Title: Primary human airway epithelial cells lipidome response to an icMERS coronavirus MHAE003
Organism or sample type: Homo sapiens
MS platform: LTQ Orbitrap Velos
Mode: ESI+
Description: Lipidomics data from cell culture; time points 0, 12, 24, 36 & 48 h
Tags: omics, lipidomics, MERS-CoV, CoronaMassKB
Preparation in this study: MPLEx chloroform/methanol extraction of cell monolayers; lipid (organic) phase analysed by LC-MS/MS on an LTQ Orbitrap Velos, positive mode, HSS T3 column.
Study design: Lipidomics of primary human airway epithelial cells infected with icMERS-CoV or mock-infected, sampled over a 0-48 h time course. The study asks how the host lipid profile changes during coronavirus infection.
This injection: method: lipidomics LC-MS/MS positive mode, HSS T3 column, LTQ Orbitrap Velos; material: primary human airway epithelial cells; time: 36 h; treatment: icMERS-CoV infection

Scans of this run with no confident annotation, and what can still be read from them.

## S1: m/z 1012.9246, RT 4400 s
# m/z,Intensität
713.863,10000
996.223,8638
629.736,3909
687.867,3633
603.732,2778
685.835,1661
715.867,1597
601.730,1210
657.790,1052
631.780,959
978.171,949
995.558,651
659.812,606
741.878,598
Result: Best ion formula, uncertain: C65H122NO6+.

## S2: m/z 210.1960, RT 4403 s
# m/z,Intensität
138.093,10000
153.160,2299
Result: The ion is C12H24N3+. This scan alone may not settle the call. Much of the strong signal is not assigned to this ion.

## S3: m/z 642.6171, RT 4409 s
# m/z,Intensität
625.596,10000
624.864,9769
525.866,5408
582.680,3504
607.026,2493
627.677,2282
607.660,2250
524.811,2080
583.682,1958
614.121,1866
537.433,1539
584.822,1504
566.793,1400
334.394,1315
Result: Best ion formula, uncertain: C43H80NO2+.

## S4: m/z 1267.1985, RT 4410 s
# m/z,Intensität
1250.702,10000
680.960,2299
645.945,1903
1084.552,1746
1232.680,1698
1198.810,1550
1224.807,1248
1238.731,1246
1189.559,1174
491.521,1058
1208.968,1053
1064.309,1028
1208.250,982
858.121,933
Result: Best ion formula, uncertain: C86H156NO4+. Another ion of the same compound would help confirm this. Much of the strong signal is not assigned to this ion.

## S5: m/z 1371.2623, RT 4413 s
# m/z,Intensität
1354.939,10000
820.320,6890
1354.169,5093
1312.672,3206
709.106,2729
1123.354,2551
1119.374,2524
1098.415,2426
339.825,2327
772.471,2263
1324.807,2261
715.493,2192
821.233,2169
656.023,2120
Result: Best ion formula, uncertain: C94H164NO4+. Another ion of the same compound would help confirm this. Much of the strong signal is not assigned to this ion.

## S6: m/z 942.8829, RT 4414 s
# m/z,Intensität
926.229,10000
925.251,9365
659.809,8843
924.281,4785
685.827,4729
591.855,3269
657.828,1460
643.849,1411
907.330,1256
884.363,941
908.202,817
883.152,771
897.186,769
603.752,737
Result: Best ion formula, uncertain: C61H116NO5+. This scan alone may not settle the call.

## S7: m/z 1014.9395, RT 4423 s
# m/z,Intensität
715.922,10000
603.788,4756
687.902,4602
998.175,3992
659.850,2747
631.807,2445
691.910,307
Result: Best ion formula, uncertain: C65H124NO6+.

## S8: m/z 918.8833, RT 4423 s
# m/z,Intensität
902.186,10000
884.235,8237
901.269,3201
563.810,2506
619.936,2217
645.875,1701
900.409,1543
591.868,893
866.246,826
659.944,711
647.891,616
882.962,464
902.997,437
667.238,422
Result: Best ion formula, uncertain: C59H116NO5+. This scan alone may not settle the call.

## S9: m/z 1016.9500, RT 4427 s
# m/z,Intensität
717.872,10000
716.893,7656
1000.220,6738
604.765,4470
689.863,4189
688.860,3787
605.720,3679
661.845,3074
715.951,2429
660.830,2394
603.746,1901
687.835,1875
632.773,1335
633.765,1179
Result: Best ion formula, uncertain: C65H124NO6+. The selected precursor is its M+2 isotope peak.

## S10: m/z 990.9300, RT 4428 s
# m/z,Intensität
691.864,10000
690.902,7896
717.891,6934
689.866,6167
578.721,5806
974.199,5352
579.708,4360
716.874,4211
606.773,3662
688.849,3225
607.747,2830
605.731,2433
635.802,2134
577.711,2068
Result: Best ion formula, uncertain: C63H122NO6+. The selected precursor is its M+2 isotope peak.

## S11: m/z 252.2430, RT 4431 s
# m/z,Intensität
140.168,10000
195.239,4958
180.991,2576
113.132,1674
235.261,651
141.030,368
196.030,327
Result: The ion is C15H30N3+. This scan alone may not settle the call. Much of the strong signal is not assigned to this ion.

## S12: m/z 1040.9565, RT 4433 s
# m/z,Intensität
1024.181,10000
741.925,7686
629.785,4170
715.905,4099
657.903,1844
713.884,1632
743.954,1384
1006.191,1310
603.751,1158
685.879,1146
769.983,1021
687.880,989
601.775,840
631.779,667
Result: Best ion formula, uncertain: C67H126NO6+.

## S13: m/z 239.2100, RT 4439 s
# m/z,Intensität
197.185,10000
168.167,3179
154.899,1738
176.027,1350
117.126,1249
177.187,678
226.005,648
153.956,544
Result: The ion is C14H27N2O+. This scan alone may not settle the call. Much of the strong signal is not assigned to this ion.

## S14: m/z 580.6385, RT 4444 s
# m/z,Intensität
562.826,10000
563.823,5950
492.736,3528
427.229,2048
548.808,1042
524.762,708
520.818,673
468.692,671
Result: The ion is C39H82NO+. This scan alone may not settle the call.

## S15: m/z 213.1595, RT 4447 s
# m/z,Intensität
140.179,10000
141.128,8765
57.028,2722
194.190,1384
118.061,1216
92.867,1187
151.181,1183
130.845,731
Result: The ion is C11H21N2O2+. This scan alone may not settle the call. Much of the strong signal is not assigned to this ion.

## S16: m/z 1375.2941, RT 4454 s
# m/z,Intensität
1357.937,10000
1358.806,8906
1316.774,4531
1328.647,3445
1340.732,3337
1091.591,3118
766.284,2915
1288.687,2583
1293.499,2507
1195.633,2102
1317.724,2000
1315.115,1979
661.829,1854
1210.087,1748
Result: Best ion formula, uncertain: C94H168NO4+. Another ion of the same compound would help confirm this. Much of the strong signal is not assigned to this ion.

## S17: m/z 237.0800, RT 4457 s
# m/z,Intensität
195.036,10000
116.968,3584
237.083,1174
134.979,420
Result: Reads as calcium adduct ion (CaC8H21O3S+). Estimated probability 0.93.

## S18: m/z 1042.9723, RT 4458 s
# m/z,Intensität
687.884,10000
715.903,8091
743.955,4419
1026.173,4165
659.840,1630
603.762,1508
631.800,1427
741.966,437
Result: Best ion formula, uncertain: C67H128NO6+.

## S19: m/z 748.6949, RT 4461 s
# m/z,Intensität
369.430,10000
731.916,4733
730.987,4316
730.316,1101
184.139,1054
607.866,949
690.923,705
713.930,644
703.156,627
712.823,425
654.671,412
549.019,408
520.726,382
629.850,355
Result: Best ion formula, uncertain: C51H90NO2+.

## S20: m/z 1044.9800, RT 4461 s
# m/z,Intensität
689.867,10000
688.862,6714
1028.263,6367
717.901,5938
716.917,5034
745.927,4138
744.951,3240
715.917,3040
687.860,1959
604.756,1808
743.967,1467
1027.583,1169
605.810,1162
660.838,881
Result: Best ion formula, uncertain: C67H128NO6+. The selected precursor is its M+2 isotope peak.

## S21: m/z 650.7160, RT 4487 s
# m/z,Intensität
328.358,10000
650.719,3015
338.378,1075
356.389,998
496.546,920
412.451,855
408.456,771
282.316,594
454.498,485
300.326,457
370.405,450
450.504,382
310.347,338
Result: Best ion formula, uncertain: C44H92NO+. Estimated probability 0.68.

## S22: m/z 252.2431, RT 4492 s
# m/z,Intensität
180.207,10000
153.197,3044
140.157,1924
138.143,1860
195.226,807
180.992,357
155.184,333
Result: The ion is C15H30N3+. This scan alone may not settle the call. Much of the strong signal is not assigned to this ion.

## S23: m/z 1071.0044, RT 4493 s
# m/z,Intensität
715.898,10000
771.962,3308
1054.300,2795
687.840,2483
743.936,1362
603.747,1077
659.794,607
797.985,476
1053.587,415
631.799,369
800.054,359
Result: Best ion formula, uncertain: C69H132NO6+.

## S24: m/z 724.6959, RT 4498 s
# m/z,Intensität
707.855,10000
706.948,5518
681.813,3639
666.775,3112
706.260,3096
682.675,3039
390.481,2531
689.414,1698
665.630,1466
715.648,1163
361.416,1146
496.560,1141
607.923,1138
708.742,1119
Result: Best ion formula, uncertain: C49H90NO2+. This scan alone may not settle the call. Much of the strong signal is not assigned to this ion.

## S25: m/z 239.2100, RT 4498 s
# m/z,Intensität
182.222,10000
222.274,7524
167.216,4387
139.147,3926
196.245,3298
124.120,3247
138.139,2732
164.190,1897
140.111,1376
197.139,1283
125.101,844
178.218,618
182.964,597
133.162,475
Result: The ion is C14H27N2O+. This scan alone may not settle the call. Much of the strong signal is not assigned to this ion.

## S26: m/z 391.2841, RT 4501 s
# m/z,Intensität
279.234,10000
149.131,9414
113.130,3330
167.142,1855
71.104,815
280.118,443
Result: Best ion formula, uncertain: C24H39O4+.

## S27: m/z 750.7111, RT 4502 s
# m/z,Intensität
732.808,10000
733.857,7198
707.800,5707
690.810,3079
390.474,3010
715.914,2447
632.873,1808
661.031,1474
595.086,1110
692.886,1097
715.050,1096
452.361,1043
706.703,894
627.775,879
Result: Best ion formula, uncertain: C51H92NO2+.

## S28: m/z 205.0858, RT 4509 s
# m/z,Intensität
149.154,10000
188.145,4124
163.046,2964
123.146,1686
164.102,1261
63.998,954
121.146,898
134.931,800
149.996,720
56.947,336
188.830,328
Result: Best ion formula, uncertain: C12H13O3+. This scan alone may not settle the call. Much of the strong signal is not assigned to this ion.

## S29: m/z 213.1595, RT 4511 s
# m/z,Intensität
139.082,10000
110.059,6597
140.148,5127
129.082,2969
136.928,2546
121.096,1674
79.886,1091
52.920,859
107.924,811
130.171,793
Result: Best ion formula, uncertain: C11H21N2O2+. Much of the strong signal is not assigned to this ion.
